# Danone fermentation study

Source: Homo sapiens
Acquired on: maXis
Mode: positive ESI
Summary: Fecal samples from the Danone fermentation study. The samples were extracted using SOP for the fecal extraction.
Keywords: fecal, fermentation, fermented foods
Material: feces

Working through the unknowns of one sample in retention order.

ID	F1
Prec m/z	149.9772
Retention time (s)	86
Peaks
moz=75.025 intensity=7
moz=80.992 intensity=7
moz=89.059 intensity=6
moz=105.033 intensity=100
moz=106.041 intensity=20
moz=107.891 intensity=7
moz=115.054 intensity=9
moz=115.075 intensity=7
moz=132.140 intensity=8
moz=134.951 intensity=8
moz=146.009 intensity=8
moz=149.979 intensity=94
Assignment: Tentative composition C4H5ClNOS+.

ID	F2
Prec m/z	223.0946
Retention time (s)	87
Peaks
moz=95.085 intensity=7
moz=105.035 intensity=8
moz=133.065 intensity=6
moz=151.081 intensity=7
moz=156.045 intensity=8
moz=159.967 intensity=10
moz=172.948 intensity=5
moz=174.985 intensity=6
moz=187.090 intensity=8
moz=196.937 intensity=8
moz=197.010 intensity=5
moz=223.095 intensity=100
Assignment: Tentative composition C10H16NaO4+. A better scan would help confirm this.

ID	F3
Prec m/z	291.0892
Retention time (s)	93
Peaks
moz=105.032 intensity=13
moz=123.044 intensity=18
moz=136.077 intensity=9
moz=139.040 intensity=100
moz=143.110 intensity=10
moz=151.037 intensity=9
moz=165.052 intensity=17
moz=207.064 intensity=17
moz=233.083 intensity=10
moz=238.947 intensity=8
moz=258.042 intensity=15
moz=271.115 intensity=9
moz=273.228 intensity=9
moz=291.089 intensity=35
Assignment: Low-mass fragments fit 139.040 C7H7O3+, 123.044 C7H7O2+. No confident formula. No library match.

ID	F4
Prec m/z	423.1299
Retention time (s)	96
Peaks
moz=105.035 intensity=6
moz=123.044 intensity=18 ion=C7H7O2+
moz=139.040 intensity=67 ion=C7H7O3+
moz=147.049 intensity=15
moz=152.048 intensity=7
moz=223.099 intensity=13
moz=225.110 intensity=20
moz=241.112 intensity=6
moz=291.084 intensity=100 ion=C15H15O6+
moz=292.079 intensity=27 ion=C11H16O9+•
moz=314.209 intensity=7
moz=334.104 intensity=6
moz=361.088 intensity=9
moz=421.162 intensity=6
Assignment: [M+H]+ of C20H22O10; a weak lead is Oc1ccc(C2Oc3cc(OC4OCC(O)C(O)C4O)cc(O)c3CC2O)cc1O or something close to it. (p = 0.58).
Possible structures for C20H22O10 [M+H]+ (probability): Oc1ccc(C2Oc3cc(OC4OCC(O)C(O)C4O)cc(O)c3CC2O)cc1O: 0.22; OCC1OC(Oc2cc(O)c3c(c2)OC(c2ccc(O)c(O)c2)C(O)C3)C(O)C1O: 0.10; OCC1OC(OC2Cc3c(O)cc(O)cc3OC2c2ccc(O)c(O)c2)C(O)C1O: 0.04; not listed: 0.64

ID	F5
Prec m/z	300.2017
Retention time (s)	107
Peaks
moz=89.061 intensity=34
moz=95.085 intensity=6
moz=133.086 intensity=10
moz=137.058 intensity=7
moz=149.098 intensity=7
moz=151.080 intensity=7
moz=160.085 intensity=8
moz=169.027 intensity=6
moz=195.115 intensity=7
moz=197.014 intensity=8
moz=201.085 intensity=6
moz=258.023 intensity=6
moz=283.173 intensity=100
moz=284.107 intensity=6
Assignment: Tentative composition C12H30NO7+. A better scan would help confirm this.

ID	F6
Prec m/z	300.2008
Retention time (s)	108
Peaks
moz=78.043 intensity=8
moz=89.059 intensity=54 ion=C4H9O2+
moz=99.118 intensity=9
moz=101.061 intensity=8
moz=115.037 intensity=7
moz=133.085 intensity=23 ion=C6H13O3+
moz=134.093 intensity=8
moz=139.108 intensity=8
moz=177.113 intensity=13
moz=209.063 intensity=9
moz=244.077 intensity=8
moz=283.122 intensity=8
moz=283.176 intensity=100 ion=C12H27O7+ (loss of NH3)
moz=284.174 intensity=7
Assignment: [M+NH4]+ of C12H26O7; best candidate, uncertain: Hexaethylene glycol, OCCOCCOCCOCCOCCOCCO. A better scan would help confirm this. (p = 0.54).
Possible structures for C12H26O7 [M+NH4]+ (probability): Hexaethylene glycol, OCCOCCOCCOCCOCCOCCO: 0.54; not listed: 0.46

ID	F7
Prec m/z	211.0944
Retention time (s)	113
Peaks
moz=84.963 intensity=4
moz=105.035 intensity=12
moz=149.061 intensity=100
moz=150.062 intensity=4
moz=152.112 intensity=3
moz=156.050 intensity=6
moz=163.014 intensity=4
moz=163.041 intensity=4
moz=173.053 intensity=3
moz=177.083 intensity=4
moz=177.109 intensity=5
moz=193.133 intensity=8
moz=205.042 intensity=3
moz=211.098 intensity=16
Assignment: Tentative composition C9H16NaO4+. A better scan would help confirm this.

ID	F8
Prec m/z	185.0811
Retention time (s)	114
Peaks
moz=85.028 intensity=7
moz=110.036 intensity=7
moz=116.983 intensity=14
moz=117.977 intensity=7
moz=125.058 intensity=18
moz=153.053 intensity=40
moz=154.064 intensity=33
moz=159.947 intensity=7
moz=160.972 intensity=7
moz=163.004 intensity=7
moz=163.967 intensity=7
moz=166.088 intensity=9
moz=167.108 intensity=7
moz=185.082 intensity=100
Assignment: C9H13O4+; most likely C9H12O4 as [M+H]+. No structure assigned.

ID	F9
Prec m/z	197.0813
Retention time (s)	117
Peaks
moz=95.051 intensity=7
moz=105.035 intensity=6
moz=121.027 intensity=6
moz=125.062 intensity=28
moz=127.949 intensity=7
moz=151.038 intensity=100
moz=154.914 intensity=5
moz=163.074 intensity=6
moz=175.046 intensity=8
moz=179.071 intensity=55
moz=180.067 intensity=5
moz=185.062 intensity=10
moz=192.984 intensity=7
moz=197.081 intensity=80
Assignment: Ion formula C10H13O4+; adduct and structure open. A better scan would help confirm this.

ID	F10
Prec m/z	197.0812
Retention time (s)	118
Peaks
moz=84.047 intensity=9
moz=105.028 intensity=5
moz=125.064 intensity=21
moz=126.061 intensity=4
moz=132.044 intensity=4
moz=136.010 intensity=5
moz=151.039 intensity=100 ion=C8H7O3+ (loss of C2H6O)
moz=151.078 intensity=5
moz=152.043 intensity=9
moz=156.993 intensity=4
moz=161.014 intensity=5
moz=179.075 intensity=38
moz=181.085 intensity=4
moz=197.080 intensity=96 ion=precursor
Assignment: C10H13O4+; most likely C10H12O4 as [M+H]+. No structure assigned. A better scan would help confirm this. (p = 0.88).
Possible structures for C10H12O4 [M+H]+ (probability): beta-Hydroxypropiovanillone, COc1cc(C(=O)CCO)ccc1O: 0.28; Ethyl vanillate, CCOC(=O)c1ccc(O)c(OC)c1: 0.06; not listed: 0.66

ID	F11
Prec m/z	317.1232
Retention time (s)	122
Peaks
moz=105.032 intensity=10
moz=144.051 intensity=2
moz=149.060 intensity=100 ion=C9H9O2+
moz=150.065 intensity=22
moz=167.073 intensity=3
moz=178.057 intensity=3
moz=182.058 intensity=6
moz=194.056 intensity=5
moz=197.081 intensity=7 ion=C10H13O4+
moz=209.083 intensity=14
moz=227.091 intensity=7 ion=C11H15O5+ (loss of C3H6O3)
moz=235.101 intensity=3
moz=251.090 intensity=3
moz=263.092 intensity=5 ion=C14H15O5+ (loss of 3 H2O)
Assignment: Tentative composition C14H21O8+. Possibly formed in the source. (p = 0.84)

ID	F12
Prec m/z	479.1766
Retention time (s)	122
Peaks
moz=133.050 intensity=28 ion=C5H9O4+
moz=167.074 intensity=20
moz=185.080 intensity=71 ion=C9H13O4+
moz=194.056 intensity=20 ion=C10H10O4+•
moz=197.082 intensity=33
moz=209.082 intensity=77
moz=227.092 intensity=100 ion=C11H15O5+
moz=251.089 intensity=16
moz=263.090 intensity=30 ion=C14H15O5+
moz=281.098 intensity=61
moz=299.113 intensity=18 ion=C14H19O7+
moz=300.119 intensity=16 ion=C14H20O7+•
moz=311.115 intensity=14
moz=317.129 intensity=15
Assignment: [M+H]+ of C20H30O13; probably Kelampayoside A, COc1cc(OC2OC(COC3OCC(O)(CO)C3O)C(O)C(O)C2O)cc(OC)c1OC or a near isomer. Likely class: Organooxygen compounds. (p = 0.86).
Possible structures for C20H30O13 [M+H]+ (probability): Kelampayoside A, COc1cc(OC2OC(COC3OCC(O)(CO)C3O)C(O)C(O)C2O)cc(OC)c1OC: 0.24; COc1cc(OC2OC(COC3OCC(O)C(O)C3O)C(O)C(O)C2O)cc(OC)c1OC: 0.03; not listed: 0.73

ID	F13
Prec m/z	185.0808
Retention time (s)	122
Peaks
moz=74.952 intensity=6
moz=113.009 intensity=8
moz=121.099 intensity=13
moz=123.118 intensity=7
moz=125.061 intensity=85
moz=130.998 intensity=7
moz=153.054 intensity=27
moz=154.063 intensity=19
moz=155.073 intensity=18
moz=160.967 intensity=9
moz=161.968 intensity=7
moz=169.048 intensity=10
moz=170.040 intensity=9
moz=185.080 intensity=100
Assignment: Ion formula C9H13O4+; adduct and structure open. Possibly formed in the source.

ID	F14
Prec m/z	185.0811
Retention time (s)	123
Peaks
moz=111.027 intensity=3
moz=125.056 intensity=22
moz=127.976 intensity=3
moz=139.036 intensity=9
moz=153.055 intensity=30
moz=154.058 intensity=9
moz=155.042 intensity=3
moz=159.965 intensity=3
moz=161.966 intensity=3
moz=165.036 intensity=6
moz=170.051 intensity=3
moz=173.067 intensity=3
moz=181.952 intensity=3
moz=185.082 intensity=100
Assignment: Precursor loses CH4O to 153.055. Low-mass fragments fit 153.055 C8H9O3+. No confident formula. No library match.

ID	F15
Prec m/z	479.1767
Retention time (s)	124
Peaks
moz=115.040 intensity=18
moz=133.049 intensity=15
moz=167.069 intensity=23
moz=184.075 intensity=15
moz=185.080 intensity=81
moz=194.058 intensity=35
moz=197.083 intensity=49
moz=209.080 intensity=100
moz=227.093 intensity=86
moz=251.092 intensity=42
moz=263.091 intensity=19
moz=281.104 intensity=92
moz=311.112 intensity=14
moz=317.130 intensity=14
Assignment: [M+H]+ of C20H30O13; probably Kelampayoside A, COc1cc(OC2OC(COC3OCC(O)(CO)C3O)C(O)C(O)C2O)cc(OC)c1OC or a near isomer.
